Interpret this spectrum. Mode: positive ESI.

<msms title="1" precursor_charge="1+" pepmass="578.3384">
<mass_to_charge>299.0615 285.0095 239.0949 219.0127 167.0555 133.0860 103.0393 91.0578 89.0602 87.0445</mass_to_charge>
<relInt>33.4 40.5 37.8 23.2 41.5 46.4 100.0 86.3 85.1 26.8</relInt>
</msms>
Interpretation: No formula scored well. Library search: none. tR 631 s.

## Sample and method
Instrument: Q Exactive HF
Run type: blank
Study: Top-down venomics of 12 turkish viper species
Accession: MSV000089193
